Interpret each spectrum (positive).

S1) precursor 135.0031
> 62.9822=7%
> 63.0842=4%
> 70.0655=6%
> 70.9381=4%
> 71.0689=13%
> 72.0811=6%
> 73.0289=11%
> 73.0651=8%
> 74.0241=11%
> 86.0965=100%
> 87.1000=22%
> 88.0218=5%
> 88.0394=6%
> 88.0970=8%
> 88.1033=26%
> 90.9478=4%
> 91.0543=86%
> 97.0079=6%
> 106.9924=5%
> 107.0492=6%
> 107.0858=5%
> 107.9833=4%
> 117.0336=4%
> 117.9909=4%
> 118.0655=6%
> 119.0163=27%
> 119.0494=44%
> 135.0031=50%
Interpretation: No confident match or formula. Observed at 0.4 min.

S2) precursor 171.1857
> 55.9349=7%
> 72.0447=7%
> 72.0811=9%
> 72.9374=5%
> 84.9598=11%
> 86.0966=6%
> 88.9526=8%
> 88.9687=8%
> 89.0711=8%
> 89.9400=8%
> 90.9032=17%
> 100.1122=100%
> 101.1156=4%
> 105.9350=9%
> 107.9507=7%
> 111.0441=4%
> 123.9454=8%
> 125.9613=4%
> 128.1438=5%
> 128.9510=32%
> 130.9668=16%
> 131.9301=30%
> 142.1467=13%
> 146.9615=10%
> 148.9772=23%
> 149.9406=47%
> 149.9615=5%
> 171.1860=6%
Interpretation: C10H23N2+; most likely C10H22N2 as [M+H]+. No structure assigned. Some main peaks are unassigned, so the spectrum may be mixed. Observed at 0.5 min.

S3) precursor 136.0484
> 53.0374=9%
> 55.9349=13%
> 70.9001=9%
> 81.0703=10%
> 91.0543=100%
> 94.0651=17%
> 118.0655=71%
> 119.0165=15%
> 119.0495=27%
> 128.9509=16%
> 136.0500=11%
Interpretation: Ion formula C4H7N3NaO+; adduct and structure open. Another ion of the same compound would help confirm this. Observed at 0.5 min.

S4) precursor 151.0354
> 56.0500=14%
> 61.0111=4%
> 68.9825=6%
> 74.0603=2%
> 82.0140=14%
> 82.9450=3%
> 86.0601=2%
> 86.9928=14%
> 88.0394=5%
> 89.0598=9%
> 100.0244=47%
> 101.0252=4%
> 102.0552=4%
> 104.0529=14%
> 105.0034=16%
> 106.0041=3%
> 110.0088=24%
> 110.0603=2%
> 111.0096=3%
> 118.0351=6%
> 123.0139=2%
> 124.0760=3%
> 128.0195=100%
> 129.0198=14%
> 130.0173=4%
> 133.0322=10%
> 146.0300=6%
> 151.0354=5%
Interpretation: Likely magnesium adduct ion: MgC5H7N2O2+. (p = 0.79). Observed at 0.4 min.

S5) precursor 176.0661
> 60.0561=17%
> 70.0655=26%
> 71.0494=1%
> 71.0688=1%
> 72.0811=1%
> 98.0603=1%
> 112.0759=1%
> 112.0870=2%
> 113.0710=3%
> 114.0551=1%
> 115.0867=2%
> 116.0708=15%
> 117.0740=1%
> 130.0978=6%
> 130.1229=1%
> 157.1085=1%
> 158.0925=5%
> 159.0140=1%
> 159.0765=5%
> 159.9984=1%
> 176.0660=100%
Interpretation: Small ions: 113.0710 C5H9N2O+. Observed at 0.4 min.

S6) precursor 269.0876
> 60.0448=3%
> 61.0401=4%
> 62.0927=3%
> 77.9605=3%
> 80.9481=37%
> 82.9451=9%
> 90.9768=6%
> 97.0287=5% [C5H5O2+]
> 104.9924=9%
> 135.0032=34% [C2H3N2O5+]
> 136.0475=3%
> 136.0759=5% [C8H10NO+]
> 137.0461=100% [C5H5N4O+]
> 139.0503=6%
> 164.9298=3%
> 165.0138=4%
> 182.0816=8% [C9H12NO3+ (CHN3O2 lost)]
> 255.1056=4%
Interpretation: [M+H]+ of C10H12N4O5; best candidate, uncertain: Inosine, O=c1nc[nH]c2c1ncn2C1OC(CO)C(O)C1O. (p = 0.64). Observed at 0.4 min.
Structure candidates for C10H12N4O5 [M+H]+, most likely first: Inosine, O=c1nc[nH]c2c1ncn2C1OC(CO)C(O)C1O, p=64% | Allopurinol riboside, OCC1OC(n2ncc3c(O)ncnc32)C(O)C1O, p=9% | none of these, p=27%

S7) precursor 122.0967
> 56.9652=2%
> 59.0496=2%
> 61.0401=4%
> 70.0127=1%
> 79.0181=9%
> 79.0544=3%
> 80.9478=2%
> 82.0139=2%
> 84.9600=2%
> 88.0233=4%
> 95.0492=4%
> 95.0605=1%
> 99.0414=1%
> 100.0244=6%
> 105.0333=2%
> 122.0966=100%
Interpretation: Tentative composition C8H12N+. This scan alone may not settle the call. Observed at 0.5 min.

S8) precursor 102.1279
> 56.9653=3%
> 57.0704=1% [C4H9+ (C2H7N lost)]
> 58.0656=4% [C3H8N+ (C3H8 lost)]
> 60.0449=1%
> 72.0811=2% [C4H10N+ (C2H6 lost)]
> 74.0967=13% [C4H12N+ (C2H4 lost)]
> 75.1000=1%
> 79.0181=1%
> 84.9598=3%
> 85.0285=1%
> 95.0492=3%
> 102.1278=100% [precursor]
Interpretation: Likely Triethylamine, CCN(CC)CC (C6H15N, [M+H]+). Likely class: Organonitrogen compounds. This scan alone may not settle the call. (p = 0.71). Observed at 0.5 min.
Structure candidates for C6H15N [M+H]+, most likely first: Triethylamine, CCN(CC)CC, p=71% | none of these, p=29%

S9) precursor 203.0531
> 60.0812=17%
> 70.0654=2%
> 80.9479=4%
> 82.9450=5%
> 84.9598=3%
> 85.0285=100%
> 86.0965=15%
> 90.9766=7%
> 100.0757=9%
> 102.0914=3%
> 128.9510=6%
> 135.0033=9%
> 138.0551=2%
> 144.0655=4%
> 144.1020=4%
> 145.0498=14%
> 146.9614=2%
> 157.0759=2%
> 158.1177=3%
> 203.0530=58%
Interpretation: Unknown. Observed at 0.4 min.

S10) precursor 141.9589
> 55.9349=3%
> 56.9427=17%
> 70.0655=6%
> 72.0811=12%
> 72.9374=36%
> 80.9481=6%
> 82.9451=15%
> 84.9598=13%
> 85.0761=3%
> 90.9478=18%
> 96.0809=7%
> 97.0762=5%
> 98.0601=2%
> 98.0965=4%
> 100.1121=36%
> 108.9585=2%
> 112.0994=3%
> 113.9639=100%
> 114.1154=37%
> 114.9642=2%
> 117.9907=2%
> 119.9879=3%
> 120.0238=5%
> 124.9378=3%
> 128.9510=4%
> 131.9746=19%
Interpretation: Likely inorganic or metal-containing ion. (p = 0.80). Observed at 0.4 min.

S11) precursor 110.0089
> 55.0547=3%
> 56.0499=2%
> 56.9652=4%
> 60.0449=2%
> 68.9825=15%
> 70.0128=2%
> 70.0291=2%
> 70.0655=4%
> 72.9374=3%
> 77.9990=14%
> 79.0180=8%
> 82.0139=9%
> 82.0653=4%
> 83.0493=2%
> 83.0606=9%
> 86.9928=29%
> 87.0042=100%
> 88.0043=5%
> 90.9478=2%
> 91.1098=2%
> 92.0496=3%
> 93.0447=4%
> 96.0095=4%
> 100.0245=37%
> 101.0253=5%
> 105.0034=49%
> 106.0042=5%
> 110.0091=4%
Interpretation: Likely magnesium adduct ion: MgC3H4NO2+. (p = 0.94). Observed at 0.4 min.

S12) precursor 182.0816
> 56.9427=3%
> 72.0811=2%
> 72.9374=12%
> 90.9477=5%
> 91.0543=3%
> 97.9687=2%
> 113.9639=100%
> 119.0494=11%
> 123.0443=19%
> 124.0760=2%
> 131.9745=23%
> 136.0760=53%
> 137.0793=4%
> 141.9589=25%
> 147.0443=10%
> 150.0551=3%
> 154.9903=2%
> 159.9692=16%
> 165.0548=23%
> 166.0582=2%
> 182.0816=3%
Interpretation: Ion formula C9H12NO3+; adduct and structure open. Some main peaks are unassigned, so the spectrum may be mixed. Observed at 0.5 min.

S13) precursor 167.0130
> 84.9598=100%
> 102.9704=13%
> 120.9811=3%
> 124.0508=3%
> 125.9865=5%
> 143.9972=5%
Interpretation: Likely inorganic or metal-containing ion. (p = 0.80). Observed at 0.5 min.

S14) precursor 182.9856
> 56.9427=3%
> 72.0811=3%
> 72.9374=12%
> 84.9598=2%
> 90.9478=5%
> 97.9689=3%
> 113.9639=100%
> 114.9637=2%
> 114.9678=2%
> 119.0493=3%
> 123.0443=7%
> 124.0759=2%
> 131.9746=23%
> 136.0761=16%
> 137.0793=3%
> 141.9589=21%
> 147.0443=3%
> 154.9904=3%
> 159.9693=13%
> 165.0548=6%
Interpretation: Likely iron adduct ion: FeC5H7N2O2+. (p = 0.77). Observed at 0.5 min.

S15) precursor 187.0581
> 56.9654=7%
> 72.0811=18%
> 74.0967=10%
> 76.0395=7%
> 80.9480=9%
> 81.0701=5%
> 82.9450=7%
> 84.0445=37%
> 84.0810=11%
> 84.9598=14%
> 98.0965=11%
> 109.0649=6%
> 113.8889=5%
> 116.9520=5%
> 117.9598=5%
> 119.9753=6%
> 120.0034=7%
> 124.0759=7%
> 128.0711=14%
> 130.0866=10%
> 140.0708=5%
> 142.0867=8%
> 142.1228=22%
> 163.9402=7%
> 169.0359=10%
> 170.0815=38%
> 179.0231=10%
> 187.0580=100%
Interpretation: Small ions: 84.0445 C4H6NO+, 76.0395 C2H6NO2+. Observed at 0.4 min.

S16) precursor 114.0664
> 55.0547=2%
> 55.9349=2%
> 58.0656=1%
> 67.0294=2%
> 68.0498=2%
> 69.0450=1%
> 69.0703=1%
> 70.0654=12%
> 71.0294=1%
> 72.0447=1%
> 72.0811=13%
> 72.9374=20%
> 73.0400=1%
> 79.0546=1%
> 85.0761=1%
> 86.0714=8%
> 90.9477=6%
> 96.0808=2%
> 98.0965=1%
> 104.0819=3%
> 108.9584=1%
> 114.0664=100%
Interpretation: Tentative composition C4H8N3O+. Observed at 0.5 min.

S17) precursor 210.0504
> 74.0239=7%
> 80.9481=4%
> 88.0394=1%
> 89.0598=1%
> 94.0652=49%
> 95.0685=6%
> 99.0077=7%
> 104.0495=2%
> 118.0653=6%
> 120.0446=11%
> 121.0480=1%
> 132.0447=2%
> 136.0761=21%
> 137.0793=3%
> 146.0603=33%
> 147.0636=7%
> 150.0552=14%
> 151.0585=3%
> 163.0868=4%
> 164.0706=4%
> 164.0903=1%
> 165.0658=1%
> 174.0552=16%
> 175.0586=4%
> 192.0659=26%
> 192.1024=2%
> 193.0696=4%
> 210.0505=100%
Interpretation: Small ions: 99.0077 C4H3O3+, 74.0239 C2H4NO2+. Observed at 0.5 min.

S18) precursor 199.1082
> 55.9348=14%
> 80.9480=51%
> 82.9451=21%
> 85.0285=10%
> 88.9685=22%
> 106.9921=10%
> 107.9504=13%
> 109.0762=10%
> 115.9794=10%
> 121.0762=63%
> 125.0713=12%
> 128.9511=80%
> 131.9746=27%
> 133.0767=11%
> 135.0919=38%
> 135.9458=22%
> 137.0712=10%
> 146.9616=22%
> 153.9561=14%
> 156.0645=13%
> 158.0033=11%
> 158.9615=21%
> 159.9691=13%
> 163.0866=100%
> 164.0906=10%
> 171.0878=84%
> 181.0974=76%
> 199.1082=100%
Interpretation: C9H15N2O3+; most likely C9H14N2O3 as [M+H]+. No structure assigned. Observed at 0.5 min.

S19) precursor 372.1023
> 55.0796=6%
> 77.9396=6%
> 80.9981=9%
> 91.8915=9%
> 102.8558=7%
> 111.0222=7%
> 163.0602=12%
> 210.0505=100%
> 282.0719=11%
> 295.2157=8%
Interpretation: Neutral losses: C6H10O5 to 210.0505. Small ions: 163.0602 C6H11O5+. Observed at 0.5 min.

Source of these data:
Species: Homo sapiens
Mass spectrometer: Q Exactive
Material: serum
Data set: U19 T1000 Serum Untargeted Metabolomics
Repository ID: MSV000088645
